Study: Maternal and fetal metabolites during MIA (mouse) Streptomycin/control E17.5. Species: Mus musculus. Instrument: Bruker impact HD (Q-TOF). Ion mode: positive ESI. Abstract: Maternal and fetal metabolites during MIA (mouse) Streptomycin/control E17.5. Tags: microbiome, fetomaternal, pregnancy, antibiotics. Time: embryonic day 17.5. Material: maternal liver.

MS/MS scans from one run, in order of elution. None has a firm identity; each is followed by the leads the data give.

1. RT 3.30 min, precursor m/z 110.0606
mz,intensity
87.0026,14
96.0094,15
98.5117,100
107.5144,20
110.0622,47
Best ion formula, uncertain: C6H8NO+. Some main peaks are unassigned, so the spectrum may be mixed.

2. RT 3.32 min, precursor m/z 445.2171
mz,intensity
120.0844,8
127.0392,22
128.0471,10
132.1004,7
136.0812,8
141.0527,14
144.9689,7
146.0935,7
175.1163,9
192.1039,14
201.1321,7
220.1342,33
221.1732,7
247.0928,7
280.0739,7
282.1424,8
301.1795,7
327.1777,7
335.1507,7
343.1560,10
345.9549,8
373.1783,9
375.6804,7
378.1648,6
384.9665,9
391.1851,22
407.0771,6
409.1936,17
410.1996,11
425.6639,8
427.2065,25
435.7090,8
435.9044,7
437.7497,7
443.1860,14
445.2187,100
Neutral losses: H2O to 427.2065, 3 H2O to 391.1851. No formula scored well. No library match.

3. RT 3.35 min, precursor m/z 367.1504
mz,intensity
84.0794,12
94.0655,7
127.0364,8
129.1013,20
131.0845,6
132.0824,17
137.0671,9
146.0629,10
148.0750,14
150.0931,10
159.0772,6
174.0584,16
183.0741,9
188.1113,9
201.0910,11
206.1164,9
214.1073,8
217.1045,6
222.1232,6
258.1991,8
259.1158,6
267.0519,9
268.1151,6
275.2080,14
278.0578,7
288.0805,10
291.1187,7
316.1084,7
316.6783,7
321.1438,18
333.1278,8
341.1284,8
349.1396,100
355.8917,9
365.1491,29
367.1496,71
Neutral losses: H2O to 349.1396, CH2O2 to 321.1438. By mass alone: 132.0824 C9H10N+, 94.0655 C6H8N+. No formula scored well. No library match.

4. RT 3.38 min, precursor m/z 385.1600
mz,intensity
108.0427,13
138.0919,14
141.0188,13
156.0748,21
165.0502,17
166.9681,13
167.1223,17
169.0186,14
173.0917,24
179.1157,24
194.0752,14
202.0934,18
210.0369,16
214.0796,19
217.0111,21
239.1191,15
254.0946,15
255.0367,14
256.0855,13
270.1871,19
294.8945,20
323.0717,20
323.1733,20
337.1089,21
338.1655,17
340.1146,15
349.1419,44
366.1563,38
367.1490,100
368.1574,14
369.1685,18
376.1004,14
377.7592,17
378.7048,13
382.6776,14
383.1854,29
Neutral losses: H2O to 367.1490. No formula scored well. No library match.

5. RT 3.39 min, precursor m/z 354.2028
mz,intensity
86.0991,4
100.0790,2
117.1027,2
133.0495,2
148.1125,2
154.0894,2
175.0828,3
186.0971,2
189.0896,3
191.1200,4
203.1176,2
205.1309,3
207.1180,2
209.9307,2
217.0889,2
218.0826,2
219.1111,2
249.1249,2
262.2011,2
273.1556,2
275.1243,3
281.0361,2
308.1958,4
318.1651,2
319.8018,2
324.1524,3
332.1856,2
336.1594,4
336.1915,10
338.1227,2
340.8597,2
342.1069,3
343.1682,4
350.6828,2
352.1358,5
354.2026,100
Neutral losses: H2O to 336.1915, CH2O2 to 308.1958. By mass alone: 148.1125 C10H14N+, 117.1027 C5H13N2O+. No formula scored well. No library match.

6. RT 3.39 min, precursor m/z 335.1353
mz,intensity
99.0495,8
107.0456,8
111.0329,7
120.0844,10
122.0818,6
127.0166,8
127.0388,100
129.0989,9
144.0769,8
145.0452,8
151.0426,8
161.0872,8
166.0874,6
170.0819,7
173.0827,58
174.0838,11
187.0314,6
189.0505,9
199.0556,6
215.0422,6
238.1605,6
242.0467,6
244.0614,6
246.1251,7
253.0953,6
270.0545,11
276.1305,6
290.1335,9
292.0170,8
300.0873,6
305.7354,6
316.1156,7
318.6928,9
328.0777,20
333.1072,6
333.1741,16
Neutral losses: C6H10O5 to 173.0827. By mass alone: 122.0818 C4H12NO3+. No formula scored well. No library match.

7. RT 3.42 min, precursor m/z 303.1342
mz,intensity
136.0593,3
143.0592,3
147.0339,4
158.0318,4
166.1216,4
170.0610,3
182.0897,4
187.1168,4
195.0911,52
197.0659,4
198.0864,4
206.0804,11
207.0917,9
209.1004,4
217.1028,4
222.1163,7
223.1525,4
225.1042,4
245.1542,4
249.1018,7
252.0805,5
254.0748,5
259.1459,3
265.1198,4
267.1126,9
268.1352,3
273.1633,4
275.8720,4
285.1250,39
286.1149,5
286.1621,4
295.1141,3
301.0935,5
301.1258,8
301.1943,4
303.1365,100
Neutral losses: H2O to 285.1250, 2 H2O to 267.1126, 3 H2O to 249.1018. Assigned ions: 285.1250 C16H17N2O3+, 267.1126 C16H15N2O2+, 249.1018 C16H13N2O+, 207.0917 C14H11N2+, 206.0804 C11H12NO3+, 195.0911 C13H11N2+. Likely formula C16H18N2O4 ([M+H]+, ion C16H19N2O4+).
Ranked candidates for C16H18N2O4 [M+H]+: Aspergillspin B, OCC(O)C(O)CC(O)c1nccc2c1[nH]c1ccccc12: 38% | not listed: 62%

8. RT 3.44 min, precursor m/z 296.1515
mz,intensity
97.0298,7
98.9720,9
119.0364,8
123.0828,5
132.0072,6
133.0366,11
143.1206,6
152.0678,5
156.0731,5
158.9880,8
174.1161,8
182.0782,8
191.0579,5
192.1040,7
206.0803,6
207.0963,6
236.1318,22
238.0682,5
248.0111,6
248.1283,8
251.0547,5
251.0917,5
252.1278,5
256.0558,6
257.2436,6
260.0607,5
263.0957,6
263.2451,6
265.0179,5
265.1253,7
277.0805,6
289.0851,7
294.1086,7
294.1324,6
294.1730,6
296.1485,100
Neutral losses: C2H4O2 to 236.1318. By mass alone: 97.0298 C5H5O2+. No formula scored well. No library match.
